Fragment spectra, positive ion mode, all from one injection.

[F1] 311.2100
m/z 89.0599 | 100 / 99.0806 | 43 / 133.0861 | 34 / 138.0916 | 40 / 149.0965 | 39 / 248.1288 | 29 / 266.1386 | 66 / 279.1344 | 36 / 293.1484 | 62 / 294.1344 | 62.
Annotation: Fragments with one fitting formula: 149.0965 C10H13O+, 138.0916 C8H12NO+, 133.0861 C6H13O3+, 99.0806 C6H11O+, 89.0599 C4H9O2+. Elutes at 233 s.

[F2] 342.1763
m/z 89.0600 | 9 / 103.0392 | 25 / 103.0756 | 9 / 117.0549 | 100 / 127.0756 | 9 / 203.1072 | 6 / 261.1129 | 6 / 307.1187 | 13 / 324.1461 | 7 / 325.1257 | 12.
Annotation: [M+NH4]+ of C13H24O9; a weak lead is COC(=O)COCCOCCOCCOCCOCC(=O)O or something close to it. Elutes at 233 s.
Peak formulas, by exact mass: 127.0756 C7H11O2+; 117.0549 C5H9O3+; 103.0756 C5H11O2+; 103.0392 C4H7O3+; 89.0600 C4H9O2+
Ranked candidates for C13H24O9 [M+NH4]+: COC(=O)COCCOCCOCCOCCOCC(=O)O 24%; not listed 76%

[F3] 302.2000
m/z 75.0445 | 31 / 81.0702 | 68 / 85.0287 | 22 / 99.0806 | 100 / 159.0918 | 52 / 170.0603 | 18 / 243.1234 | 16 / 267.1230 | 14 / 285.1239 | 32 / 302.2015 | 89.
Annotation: Fragments with one fitting formula: 99.0806 C6H11O+, 85.0287 C4H5O2+, 81.0702 C6H9+, 75.0445 C3H7O2+. Elutes at 235 s.

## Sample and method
Source given for the study: environmental samples
Instrument: Q Exactive
Preparation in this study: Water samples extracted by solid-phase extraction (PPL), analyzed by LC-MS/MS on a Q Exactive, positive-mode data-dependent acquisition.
Setting: coral reef, Moorea
Material: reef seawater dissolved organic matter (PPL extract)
Extract: solid-phase extraction (PPL)
Dataset: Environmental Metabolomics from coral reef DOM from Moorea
